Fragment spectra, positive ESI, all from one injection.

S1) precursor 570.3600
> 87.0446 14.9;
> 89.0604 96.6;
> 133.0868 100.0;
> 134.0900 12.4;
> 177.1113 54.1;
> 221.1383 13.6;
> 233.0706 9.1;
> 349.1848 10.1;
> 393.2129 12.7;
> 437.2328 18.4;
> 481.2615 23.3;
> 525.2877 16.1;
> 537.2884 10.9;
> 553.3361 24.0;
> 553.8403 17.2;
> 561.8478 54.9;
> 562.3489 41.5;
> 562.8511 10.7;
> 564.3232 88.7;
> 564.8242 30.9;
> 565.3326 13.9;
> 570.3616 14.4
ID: Precursor loses NH3 to 553.3361. Fragments with one fitting formula: 133.0868 C6H13O3+, 89.0604 C4H9O2+, 87.0446 C4H7O2+. Possible markers: 133.0868 (polyethylene glycol unit), 89.0604 (polyethylene glycol unit). Retention 3.4 min.

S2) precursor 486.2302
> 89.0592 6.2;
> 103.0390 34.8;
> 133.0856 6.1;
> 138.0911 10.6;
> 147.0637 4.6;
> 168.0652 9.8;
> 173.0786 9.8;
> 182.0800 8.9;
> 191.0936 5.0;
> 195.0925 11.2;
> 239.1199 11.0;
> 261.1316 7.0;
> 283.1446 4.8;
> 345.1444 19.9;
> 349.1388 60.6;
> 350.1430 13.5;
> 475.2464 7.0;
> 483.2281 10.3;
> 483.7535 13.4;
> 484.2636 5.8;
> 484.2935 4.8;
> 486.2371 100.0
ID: Fragments with one fitting formula: 103.0390 C4H7O3+, 89.0592 C4H9O2+. Retention 3.4 min.

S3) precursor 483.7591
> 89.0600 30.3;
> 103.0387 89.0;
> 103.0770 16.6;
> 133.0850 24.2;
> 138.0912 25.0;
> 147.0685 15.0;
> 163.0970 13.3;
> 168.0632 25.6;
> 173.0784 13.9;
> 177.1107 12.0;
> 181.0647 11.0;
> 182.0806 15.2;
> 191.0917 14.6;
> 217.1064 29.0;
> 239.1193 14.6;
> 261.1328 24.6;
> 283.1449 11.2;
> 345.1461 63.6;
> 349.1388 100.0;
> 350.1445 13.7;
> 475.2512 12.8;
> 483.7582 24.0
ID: Fragments with one fitting formula: 103.0387 C4H7O3+, 89.0600 C4H9O2+. Possible markers: 89.0600 (polyethylene glycol unit). Retention 3.4 min.

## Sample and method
Species: Homo sapiens
Instrument: maXis impact HD
Study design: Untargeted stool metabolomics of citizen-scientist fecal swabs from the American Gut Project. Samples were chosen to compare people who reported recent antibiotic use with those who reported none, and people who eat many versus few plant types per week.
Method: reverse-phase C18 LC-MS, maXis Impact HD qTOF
Extract: 90% ethanol-water
Material: stool (fecal swab)
Title: American Gut Phase 1 - Metabolomics
